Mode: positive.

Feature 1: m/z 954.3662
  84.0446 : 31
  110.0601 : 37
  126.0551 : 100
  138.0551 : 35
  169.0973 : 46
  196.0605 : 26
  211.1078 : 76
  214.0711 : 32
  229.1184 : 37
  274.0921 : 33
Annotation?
By mass alone: 169.0973 C8H13N2O2+, 138.0551 C7H8NO2+, 126.0551 C6H8NO2+, 110.0601 C6H8NO+, 84.0446 C4H6NO+. Retention 2.4 min.

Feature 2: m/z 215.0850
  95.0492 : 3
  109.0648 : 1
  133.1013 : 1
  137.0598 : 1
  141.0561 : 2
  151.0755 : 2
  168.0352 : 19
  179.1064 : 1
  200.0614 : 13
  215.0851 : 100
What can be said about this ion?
By mass alone: 151.0755 C9H11O2+, 137.0598 C8H9O2+, 133.1013 C10H13+, 109.0648 C7H9O+, 95.0492 C6H7O+. Tentative formulas, best first: C9H15N2O2S+ (score 0.31, explains 73%). Retention 2.4 min.

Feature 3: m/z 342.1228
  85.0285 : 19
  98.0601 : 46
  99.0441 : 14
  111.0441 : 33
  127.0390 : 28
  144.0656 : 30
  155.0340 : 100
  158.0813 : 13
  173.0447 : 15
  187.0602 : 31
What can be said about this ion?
By mass alone: 158.0813 C7H12NO3+, 155.0340 C7H7O4+, 144.0656 C6H10NO3+, 127.0390 C6H7O3+, 111.0441 C6H7O2+, 99.0441 C5H7O2+, 98.0601 C5H8NO+, 85.0285 C4H5O2+. Retention 2.5 min.

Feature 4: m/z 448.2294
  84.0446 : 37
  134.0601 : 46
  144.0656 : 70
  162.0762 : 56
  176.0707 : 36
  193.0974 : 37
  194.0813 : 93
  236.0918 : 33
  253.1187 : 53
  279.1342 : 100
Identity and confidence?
By mass alone: 162.0762 C6H12NO4+, 144.0656 C6H10NO3+, 84.0446 C4H6NO+. Tentative formulas, best first: C19H34N3O9+ (score 0.46, explains 85%). Retention 2.5 min.

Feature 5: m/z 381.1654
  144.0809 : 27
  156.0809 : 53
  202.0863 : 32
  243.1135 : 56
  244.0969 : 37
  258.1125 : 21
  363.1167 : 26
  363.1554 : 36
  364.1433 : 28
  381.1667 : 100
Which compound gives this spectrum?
Mass differences fit H2O to 363.1554. Tentative formulas, best first: C18H25N2O7+ (score 0.89, explains 76%). Top candidate: [M+H]+ of C18H24N2O7. Under C18H25N2O7+: main product ions: 363.1554 C18H23N2O6+, 258.1125 C15H16NO3+, 244.0969 C14H14NO3+, 243.1135 C14H15N2O2+, 202.0863 C12H12NO2+, 156.0809 C11H10N+, 144.0809 C10H10N+. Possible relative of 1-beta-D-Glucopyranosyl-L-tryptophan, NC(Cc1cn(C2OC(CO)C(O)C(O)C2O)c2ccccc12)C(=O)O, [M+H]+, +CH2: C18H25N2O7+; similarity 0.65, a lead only. Retention 3.0 min.

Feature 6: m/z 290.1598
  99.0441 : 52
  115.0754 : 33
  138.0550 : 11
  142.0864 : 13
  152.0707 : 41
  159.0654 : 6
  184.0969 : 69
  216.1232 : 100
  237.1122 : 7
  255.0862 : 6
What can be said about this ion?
Ion formula probably C13H24NO6+. Retention 3.1 min.
Assigned peaks: 237.1122: C13H17O4+ (loss of 2 H2O + NH3) | 216.1232: C10H18NO4+ (loss of C3H6O2) | 184.0969: C9H14NO3+ (loss of C4H10O3) | 159.0654: C7H11O4+ (loss of C6H13NO2) | 152.0707: C8H10NO2+ (loss of C5H14O4) | 142.0864: C7H12NO2+ (loss of C6H12O4) | 138.0550: C7H8NO2+ (loss of C6H16O4) | 115.0754: C6H11O2+ (loss of C7H13NO4) | 99.0441: C5H7O2+ (loss of C8H17NO4)

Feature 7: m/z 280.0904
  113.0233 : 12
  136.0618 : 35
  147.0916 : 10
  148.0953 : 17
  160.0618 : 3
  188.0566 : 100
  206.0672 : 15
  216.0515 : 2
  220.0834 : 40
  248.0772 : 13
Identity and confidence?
Ion formula probably C14H15O6+. What was isolated is the M+1 isotope of that ion. Retention 3.3 min.

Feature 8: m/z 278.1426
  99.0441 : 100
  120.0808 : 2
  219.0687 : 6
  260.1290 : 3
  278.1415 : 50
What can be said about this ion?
Tentative formulas, best first: C12H24NO4S+ (score 0.58, explains 70%). Top candidate: [M+H]+ of C12H23NO4S. Under C12H24NO4S+: fragments: 219.0687 C9H15O4S+, 99.0441 C5H7O2+. Retention 3.3 min.

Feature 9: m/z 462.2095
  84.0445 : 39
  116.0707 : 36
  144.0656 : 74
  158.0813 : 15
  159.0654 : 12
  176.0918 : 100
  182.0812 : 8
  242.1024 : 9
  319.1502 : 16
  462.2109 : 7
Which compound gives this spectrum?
By mass alone: 159.0654 C7H11O4+, 158.0813 C7H12NO3+, 144.0656 C6H10NO3+, 116.0707 C5H10NO2+, 84.0445 C4H6NO+. Tentative formulas, best first: C22H33NNaO8+ (score 0.14, explains 81%). Retention 3.5 min.

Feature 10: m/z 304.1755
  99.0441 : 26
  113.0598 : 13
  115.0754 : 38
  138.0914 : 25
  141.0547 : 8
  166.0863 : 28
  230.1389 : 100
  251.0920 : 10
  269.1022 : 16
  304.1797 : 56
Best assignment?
Tentative formulas, best first: C14H26NO6+ (score 0.56, explains 81%). Under C14H26NO6+: main product ions: 230.1389 C11H20NO4+, 166.0863 C9H12NO2+, 141.0547 C7H9O3+, 138.0914 C8H12NO+, 115.0754 C6H11O2+, 113.0598 C6H9O2+, 99.0441 C5H7O2+. Retention 3.5 min.

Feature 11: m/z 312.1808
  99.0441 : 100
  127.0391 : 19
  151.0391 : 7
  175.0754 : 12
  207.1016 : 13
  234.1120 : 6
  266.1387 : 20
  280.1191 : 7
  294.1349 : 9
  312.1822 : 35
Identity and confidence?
Ion formula probably C16H26NO5+. Retention 3.7 min.
Assigned peaks: 312.1822: C16H26NO5+ precursor | 266.1387: C14H20NO4+ (loss of C2H6O) | 234.1120: C13H16NO3+ (loss of C3H10O2) | 207.1016: C12H15O3+ (loss of C4H11NO2) | 151.0391: C8H7O3+ (loss of C8H19NO2) | 127.0391: C6H7O3+ (loss of C10H19NO2) | 99.0441: C5H7O2+

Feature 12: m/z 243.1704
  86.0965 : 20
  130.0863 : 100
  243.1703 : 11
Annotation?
Ion C12H23N2O3+, likely [M+H]+ of C12H22N2O3; structure open. Retention 3.7 min.
Assigned peaks: 243.1703: C12H23N2O3+ precursor | 130.0863: C6H12NO2+ (loss of C6H11NO) | 86.0965: C5H12N+ (loss of C7H11NO3)

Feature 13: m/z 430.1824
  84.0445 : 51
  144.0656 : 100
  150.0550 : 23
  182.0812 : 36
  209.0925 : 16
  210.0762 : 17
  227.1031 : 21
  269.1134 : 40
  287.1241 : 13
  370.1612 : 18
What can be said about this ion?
Ion formula probably C18H28N3O9+. Retention 3.7 min.
Assigned peaks: 370.1612: C16H24N3O7+ (loss of C2H4O2) | 287.1241: C12H19N2O6+ (loss of C6H9NO3) | 269.1134: C12H17N2O5+ (loss of C6H11NO4) | 227.1031: C10H15N2O4+ | 210.0762: C10H12NO4+ | 209.0925: C10H13N2O3+ | 182.0812: C9H12NO3+ | 150.0550: C8H8NO2+ | 144.0656: C6H10NO3+ | 84.0445: C4H6NO+

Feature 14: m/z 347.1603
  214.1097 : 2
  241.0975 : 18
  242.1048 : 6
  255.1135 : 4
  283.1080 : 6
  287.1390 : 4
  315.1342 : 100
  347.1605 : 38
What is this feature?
Tentatively COc1cc(-c2nc3c(n2O)C(=O)CC(C)(C)C3)cc(OC)c1OC or a related isomer (C18H22N2O5, [M+H]+). Retention 3.7 min.
Assigned peaks: 347.1605: C18H23N2O5+ precursor | 315.1342: C17H19N2O4+ (loss of CH4O) | 287.1390: C16H19N2O3+ (loss of C2H4O2) | 283.1080: C16H15N2O3+ (loss of C2H8O2) | 255.1135: C15H15N2O2+ (loss of C3H8O3) | 241.0975: C14H13N2O2+ (loss of C4H10O3)

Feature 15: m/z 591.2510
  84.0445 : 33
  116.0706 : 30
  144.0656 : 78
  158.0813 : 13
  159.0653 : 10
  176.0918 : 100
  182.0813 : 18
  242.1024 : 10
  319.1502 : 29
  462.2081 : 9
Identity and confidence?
Ion formula probably C24H39N4O13+. This ion alone may not settle the call. Retention 3.8 min.
Assigned peaks: 462.2081: C19H32N3O10+ (loss of C5H7NO3) | 319.1502: C13H23N2O7+ | 242.1024: C11H16NO5+ | 182.0813: C9H12NO3+ | 176.0918: C7H14NO4+ | 159.0653: C7H11O4+ | 158.0813: C7H12NO3+ | 144.0656: C6H10NO3+ | 116.0706: C5H10NO2+ | 84.0445: C4H6NO+

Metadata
Source given for the study: environmental samples
Mass spectrometer: Q Exactive
Study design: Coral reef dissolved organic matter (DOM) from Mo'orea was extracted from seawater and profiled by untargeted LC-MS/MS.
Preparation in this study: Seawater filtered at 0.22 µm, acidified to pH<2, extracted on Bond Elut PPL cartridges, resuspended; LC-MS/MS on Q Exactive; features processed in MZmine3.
Setting: coral reef, Mo'orea
Material: seawater DOM (PPL extract)
Method: Q Exactive LC-MS/MS, PPL extract
Title: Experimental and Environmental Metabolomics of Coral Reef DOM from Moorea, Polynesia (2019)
